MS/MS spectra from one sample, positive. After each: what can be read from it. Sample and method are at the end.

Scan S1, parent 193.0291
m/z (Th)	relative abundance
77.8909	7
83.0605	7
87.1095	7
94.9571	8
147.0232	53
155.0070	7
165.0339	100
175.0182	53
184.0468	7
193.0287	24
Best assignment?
Mass differences fit H2O to 175.0182, CO to 165.0339, CH2O2 to 147.0232. Fragments with one fitting formula: 83.0605 C4H7N2+. Eluted at 349 s.

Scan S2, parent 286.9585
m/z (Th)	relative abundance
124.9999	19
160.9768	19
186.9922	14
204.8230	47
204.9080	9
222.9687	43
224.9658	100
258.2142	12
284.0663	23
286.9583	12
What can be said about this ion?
Likely inorganic or metal-containing ion. Eluted at 208 s.

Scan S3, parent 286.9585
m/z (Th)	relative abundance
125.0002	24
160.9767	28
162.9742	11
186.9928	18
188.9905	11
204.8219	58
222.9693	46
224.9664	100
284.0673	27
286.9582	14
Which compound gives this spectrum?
Likely inorganic or metal-containing ion. Eluted at 437 s.

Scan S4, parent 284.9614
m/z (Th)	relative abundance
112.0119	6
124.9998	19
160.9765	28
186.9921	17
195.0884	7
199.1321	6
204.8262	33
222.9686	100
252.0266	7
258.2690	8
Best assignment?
Likely Tris(2-chloroethyl) phosphate, O=P(OCCCl)(OCCCl)OCCCl (C6H12Cl3O4P, [M+H]+). A better scan would help confirm this. Eluted at 305 s.
Structure candidates for C6H12Cl3O4P [M+H]+, most likely first: Tris(2-chloroethyl) phosphate, O=P(OCCCl)(OCCCl)OCCCl: 0.85; other: 0.15

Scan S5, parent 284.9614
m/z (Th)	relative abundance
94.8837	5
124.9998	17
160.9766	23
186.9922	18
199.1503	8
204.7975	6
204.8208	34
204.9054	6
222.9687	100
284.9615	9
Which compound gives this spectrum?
Likely Tris(2-chloroethyl) phosphate, O=P(OCCCl)(OCCCl)OCCCl (C6H12Cl3O4P, [M+H]+). A better scan would help confirm this. Eluted at 410 s.
Structure candidates for C6H12Cl3O4P [M+H]+, most likely first: Tris(2-chloroethyl) phosphate, O=P(OCCCl)(OCCCl)OCCCl: 0.85; other: 0.15

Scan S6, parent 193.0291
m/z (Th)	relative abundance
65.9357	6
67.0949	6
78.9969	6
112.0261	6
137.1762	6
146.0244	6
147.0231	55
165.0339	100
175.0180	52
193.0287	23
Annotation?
Mass differences fit H2O to 175.0180, CO to 165.0339, CH2O2 to 147.0231. Eluted at 281 s.

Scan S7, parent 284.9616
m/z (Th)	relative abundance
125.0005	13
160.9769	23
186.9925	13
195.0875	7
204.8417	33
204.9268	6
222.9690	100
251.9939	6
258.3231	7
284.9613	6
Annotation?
Ion formula C6H13Cl3O4P+; adduct and structure open. A better scan would help confirm this. Eluted at 73 s.

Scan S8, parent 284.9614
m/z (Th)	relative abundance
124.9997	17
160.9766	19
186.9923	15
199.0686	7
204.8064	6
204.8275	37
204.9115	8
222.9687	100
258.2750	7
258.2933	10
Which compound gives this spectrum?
Likely Tris(2-chloroethyl) phosphate, O=P(OCCCl)(OCCCl)OCCCl (C6H12Cl3O4P, [M+H]+). Likely class: Organic phosphoric acids and derivatives. A better scan would help confirm this. Eluted at 613 s.
Structure candidates for C6H12Cl3O4P [M+H]+, most likely first: Tris(2-chloroethyl) phosphate, O=P(OCCCl)(OCCCl)OCCCl: 0.85; other: 0.15

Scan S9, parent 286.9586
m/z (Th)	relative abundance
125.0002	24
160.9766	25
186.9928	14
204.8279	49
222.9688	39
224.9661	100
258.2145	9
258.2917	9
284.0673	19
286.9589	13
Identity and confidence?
Likely inorganic or metal-containing ion. Eluted at 176 s.

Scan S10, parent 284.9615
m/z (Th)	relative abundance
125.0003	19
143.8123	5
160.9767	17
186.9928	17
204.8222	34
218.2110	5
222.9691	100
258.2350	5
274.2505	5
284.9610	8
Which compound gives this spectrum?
Ion formula C6H13Cl3O4P+; adduct and structure open. A better scan would help confirm this. Eluted at 206 s.

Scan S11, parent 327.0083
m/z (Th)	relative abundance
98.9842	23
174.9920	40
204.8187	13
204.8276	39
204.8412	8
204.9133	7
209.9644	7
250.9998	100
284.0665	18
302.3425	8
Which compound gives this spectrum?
[M+H]+ of C9H18Cl3O4P; a weak lead is Tris(1-chloro-2-propyl)phosphate, CC(CCl)OP(=O)(OC(C)CCl)OC(C)CCl or something close to it. Likely class: Organic phosphoric acids and derivatives. Eluted at 508 s.
Structure candidates for C9H18Cl3O4P [M+H]+, most likely first: Tris(1-chloro-2-propyl)phosphate, CC(CCl)OP(=O)(OC(C)CCl)OC(C)CCl: 0.36; Tris(2-chloropropyl) phosphate, CC(Cl)COP(=O)(OCC(C)Cl)OCC(C)Cl: 0.04; 1-chloropropan-2-yl bis(3-chloropropyl) phosphate, CC(CCl)OP(=O)(OCCCCl)OCCCCl: 0.04; other: 0.56

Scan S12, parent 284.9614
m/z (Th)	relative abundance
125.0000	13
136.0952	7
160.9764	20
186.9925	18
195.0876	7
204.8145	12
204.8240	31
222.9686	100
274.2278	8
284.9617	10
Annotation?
[M+H]+ of C6H12Cl3O4P; best candidate, uncertain: Tris(2-chloroethyl) phosphate, O=P(OCCCl)(OCCCl)OCCCl. Likely class: Organic phosphoric acids and derivatives. A better scan would help confirm this. Eluted at 449 s.
Structure candidates for C6H12Cl3O4P [M+H]+, most likely first: Tris(2-chloroethyl) phosphate, O=P(OCCCl)(OCCCl)OCCCl: 0.66; other: 0.34

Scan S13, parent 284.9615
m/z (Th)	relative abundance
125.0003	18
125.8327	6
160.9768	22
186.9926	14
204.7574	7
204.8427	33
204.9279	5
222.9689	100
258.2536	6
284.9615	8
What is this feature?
Ion formula C6H13Cl3O4P+; adduct and structure open. A better scan would help confirm this. Eluted at 27 s.

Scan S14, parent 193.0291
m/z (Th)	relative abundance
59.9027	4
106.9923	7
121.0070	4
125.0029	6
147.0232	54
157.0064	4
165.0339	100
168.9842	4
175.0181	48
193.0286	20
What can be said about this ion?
Mass differences fit H2O to 175.0181, CO to 165.0339, CH2O2 to 147.0232. Eluted at 164 s.

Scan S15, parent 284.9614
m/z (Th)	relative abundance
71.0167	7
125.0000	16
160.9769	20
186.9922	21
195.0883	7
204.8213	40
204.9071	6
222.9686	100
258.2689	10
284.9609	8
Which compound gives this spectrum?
Likely Tris(2-chloroethyl) phosphate, O=P(OCCCl)(OCCCl)OCCCl (C6H12Cl3O4P, [M+H]+). A better scan would help confirm this. Eluted at 377 s.
Structure candidates for C6H12Cl3O4P [M+H]+, most likely first: Tris(2-chloroethyl) phosphate, O=P(OCCCl)(OCCCl)OCCCl: 0.89; other: 0.11

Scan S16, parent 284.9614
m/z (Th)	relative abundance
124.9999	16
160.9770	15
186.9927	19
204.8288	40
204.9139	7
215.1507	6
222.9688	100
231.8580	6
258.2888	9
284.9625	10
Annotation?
Likely Tris(2-chloroethyl) phosphate, O=P(OCCCl)(OCCCl)OCCCl (C6H12Cl3O4P, [M+H]+). Likely class: Organic phosphoric acids and derivatives. A better scan would help confirm this. Eluted at 589 s.
Structure candidates for C6H12Cl3O4P [M+H]+, most likely first: Tris(2-chloroethyl) phosphate, O=P(OCCCl)(OCCCl)OCCCl: 0.85; other: 0.15

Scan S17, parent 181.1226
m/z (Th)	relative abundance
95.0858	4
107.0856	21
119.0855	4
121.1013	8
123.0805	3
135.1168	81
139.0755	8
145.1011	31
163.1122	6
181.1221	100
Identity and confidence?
Likely Dihydroactinidiolide, CC1(C)CCCC2(C)OC(=O)C=C12 (C11H16O2, [M+H]+). Likely class: Benzofurans. Eluted at 357 s.
Fragment ions: 95.0858 C7H11+ (C4H6O2 lost); 107.0856 C8H11+ (C3H6O2 lost); 119.0855 C9H11+ (C2H6O2 lost); 121.1013 C9H13+ (C2H4O2 lost); 123.0805 C8H11O+ (C3H6O lost); 135.1168 C10H15+ (CH2O2 lost); 139.0755 C8H11O2+ (C3H6 lost); 145.1011 C11H13+ (2 H2O lost); 163.1122 C11H15O+ (H2O lost); 181.1221 C11H17O2+ (precursor)
Structure candidates for C11H16O2 [M+H]+, most likely first: Dihydroactinidiolide, CC1(C)CCCC2(C)OC(=O)C=C12: 0.80; other: 0.20

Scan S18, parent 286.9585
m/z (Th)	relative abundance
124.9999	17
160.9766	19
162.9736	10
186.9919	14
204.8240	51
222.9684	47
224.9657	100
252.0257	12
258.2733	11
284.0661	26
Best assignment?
Likely inorganic or metal-containing ion. Eluted at 345 s.

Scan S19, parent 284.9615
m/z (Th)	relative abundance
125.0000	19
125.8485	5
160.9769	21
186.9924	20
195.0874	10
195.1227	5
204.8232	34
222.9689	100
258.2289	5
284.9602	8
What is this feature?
Ion formula C6H13Cl3O4P+; adduct and structure open. A better scan would help confirm this. Eluted at 181 s.

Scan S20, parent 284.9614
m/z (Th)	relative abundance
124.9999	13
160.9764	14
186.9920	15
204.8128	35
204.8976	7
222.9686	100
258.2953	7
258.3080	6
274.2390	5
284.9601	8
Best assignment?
[M+H]+ of C6H12Cl3O4P; best candidate, uncertain: Tris(2-chloroethyl) phosphate, O=P(OCCCl)(OCCCl)OCCCl. Likely class: Organic phosphoric acids and derivatives. Eluted at 480 s.
Structure candidates for C6H12Cl3O4P [M+H]+, most likely first: Tris(2-chloroethyl) phosphate, O=P(OCCCl)(OCCCl)OCCCl: 0.58; other: 0.42

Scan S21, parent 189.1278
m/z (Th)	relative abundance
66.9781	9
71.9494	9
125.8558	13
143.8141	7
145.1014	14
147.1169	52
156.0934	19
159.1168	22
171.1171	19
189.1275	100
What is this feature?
Ion formula C13H17O+; adduct and structure open. A better scan would help confirm this. Eluted at 293 s.
Fragment ions: 145.1014 C11H13+ (C2H4O lost); 147.1169 C11H15+ (C2H2O lost); 156.0934 C12H12+•; 159.1168 C12H15+ (CH2O lost); 171.1171 C13H15+ (H2O lost); 189.1275 C13H17O+ (precursor)

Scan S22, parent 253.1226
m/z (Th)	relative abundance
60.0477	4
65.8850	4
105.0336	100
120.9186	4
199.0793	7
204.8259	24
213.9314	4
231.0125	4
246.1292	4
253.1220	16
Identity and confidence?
Tentative composition C17H17O2+. A better scan would help confirm this. Eluted at 625 s.
Fragment ions: 105.0336 C7H5O+ (C10H12O lost); 253.1220 C17H17O2+ (precursor)

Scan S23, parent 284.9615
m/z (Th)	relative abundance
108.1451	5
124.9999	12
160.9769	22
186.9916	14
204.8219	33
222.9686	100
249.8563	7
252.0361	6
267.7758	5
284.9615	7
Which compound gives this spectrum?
Likely Tris(2-chloroethyl) phosphate, O=P(OCCCl)(OCCCl)OCCCl (C6H12Cl3O4P, [M+H]+). Likely class: Organic phosphoric acids and derivatives. A better scan would help confirm this. Eluted at 329 s.
Structure candidates for C6H12Cl3O4P [M+H]+, most likely first: Tris(2-chloroethyl) phosphate, O=P(OCCCl)(OCCCl)OCCCl: 0.89; other: 0.11

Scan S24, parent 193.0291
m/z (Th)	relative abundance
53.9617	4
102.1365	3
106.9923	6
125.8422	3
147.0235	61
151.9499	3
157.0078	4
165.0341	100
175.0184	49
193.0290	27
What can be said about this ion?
Mass differences fit H2O to 175.0184, CO to 165.0341, CH2O2 to 147.0235. Eluted at 2 s.

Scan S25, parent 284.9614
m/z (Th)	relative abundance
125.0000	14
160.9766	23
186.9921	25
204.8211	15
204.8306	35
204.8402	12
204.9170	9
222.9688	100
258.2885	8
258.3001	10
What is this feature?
Likely Tris(2-chloroethyl) phosphate, O=P(OCCCl)(OCCCl)OCCCl (C6H12Cl3O4P, [M+H]+). Likely class: Organic phosphoric acids and derivatives. A better scan would help confirm this. Eluted at 529 s.
Structure candidates for C6H12Cl3O4P [M+H]+, most likely first: Tris(2-chloroethyl) phosphate, O=P(OCCCl)(OCCCl)OCCCl: 0.85; other: 0.15

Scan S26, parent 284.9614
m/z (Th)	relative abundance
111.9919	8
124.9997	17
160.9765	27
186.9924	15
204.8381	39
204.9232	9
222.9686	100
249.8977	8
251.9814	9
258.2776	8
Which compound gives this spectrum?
Likely Tris(2-chloroethyl) phosphate, O=P(OCCCl)(OCCCl)OCCCl (C6H12Cl3O4P, [M+H]+). Likely class: Organic phosphoric acids and derivatives. A better scan would help confirm this. Eluted at 667 s.
Structure candidates for C6H12Cl3O4P [M+H]+, most likely first: Tris(2-chloroethyl) phosphate, O=P(OCCCl)(OCCCl)OCCCl: 0.81; other: 0.19

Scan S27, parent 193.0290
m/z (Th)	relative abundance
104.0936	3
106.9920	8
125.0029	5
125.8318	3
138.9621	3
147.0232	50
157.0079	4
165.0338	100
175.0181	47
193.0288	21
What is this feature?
Mass differences fit H2O to 175.0181, CO to 165.0338, CH2O2 to 147.0232. Eluted at 32 s.

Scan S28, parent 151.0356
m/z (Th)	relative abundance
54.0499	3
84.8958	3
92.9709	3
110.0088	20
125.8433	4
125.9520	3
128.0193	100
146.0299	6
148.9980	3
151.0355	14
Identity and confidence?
Reads as magnesium adduct ion (MgC5H7N2O2+). Eluted at 41 s.

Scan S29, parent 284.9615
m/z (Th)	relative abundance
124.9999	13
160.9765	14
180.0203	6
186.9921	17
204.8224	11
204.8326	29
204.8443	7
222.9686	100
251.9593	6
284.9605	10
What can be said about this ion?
Likely Tris(2-chloroethyl) phosphate, O=P(OCCCl)(OCCCl)OCCCl (C6H12Cl3O4P, [M+H]+). Likely class: Organic phosphoric acids and derivatives. A better scan would help confirm this. Eluted at 561 s.
Structure candidates for C6H12Cl3O4P [M+H]+, most likely first: Tris(2-chloroethyl) phosphate, O=P(OCCCl)(OCCCl)OCCCl: 0.85; other: 0.15

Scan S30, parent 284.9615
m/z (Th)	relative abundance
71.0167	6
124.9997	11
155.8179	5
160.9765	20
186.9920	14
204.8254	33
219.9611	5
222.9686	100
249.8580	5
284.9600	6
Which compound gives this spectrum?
Likely Tris(2-chloroethyl) phosphate, O=P(OCCCl)(OCCCl)OCCCl (C6H12Cl3O4P, [M+H]+). Likely class: Organic phosphoric acids and derivatives. A better scan would help confirm this. Eluted at 243 s.
Structure candidates for C6H12Cl3O4P [M+H]+, most likely first: Tris(2-chloroethyl) phosphate, O=P(OCCCl)(OCCCl)OCCCl: 0.87; other: 0.13

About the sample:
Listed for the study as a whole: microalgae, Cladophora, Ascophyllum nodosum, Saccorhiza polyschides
Instrument: LTQ Orbitrap
Study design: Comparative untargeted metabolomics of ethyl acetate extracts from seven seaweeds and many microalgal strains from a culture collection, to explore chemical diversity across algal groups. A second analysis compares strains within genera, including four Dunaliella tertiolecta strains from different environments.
This injection: material: microalgal culture extract; extract: ethyl acetate; strain: CCAP 941-6
Study: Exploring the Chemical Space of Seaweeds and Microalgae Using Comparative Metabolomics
